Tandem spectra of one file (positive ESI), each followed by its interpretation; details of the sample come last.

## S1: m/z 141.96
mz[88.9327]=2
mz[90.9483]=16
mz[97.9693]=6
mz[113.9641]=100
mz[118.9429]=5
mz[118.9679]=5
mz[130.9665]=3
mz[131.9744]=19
Reads as inorganic or metal-containing ion. (p = 0.80). Retention 7.4 min.

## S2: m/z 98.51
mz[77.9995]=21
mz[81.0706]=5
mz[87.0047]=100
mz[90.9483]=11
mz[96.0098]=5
No annotation. Retention 7.4 min.

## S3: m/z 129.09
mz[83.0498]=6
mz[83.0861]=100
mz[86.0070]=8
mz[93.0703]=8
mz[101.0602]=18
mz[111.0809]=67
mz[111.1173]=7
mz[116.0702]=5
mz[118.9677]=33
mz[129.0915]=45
By mass alone: 83.0861 C6H11+. Retention 7.4 min.

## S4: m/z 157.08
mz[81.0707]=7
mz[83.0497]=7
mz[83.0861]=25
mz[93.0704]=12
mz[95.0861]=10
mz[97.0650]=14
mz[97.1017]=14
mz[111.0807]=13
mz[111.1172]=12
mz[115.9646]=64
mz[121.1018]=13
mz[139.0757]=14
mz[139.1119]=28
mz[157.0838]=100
By mass alone: 121.1018 C9H13+, 97.1017 C7H13+, 95.0861 C7H11+, 93.0704 C7H9+, 83.0861 C6H11+, 81.0707 C6H9+. Retention 7.4 min.

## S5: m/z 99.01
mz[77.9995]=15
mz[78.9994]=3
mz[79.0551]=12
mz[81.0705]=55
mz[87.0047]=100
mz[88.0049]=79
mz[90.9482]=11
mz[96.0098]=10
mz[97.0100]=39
No confident match or formula. Retention 7.4 min.

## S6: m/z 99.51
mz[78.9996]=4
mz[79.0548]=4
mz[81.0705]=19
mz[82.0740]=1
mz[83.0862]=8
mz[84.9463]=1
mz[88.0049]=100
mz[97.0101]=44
Not annotated. Retention 7.4 min.

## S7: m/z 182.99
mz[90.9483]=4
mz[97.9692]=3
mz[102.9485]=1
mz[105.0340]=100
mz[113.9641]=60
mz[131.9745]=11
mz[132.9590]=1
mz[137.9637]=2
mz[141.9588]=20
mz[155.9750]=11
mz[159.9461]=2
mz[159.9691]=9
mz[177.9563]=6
Reads as inorganic or metal-containing ion. (p = 0.80). Retention 7.4 min.

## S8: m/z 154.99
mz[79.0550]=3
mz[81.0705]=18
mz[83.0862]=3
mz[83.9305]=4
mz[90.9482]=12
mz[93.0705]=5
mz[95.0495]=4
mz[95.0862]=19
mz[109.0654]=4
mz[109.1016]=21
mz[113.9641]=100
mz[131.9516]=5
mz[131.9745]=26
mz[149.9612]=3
Likely iron adduct ion: FeC4H7N2O+. (p = 0.92). Retention 7.4 min.

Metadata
MS platform: Q Exactive
Material: mixture of 137 standard compounds
Dose: 10 nM
Run type: standard
Method: Q Exactive
Study: 137 Standarts QE No Background
Repository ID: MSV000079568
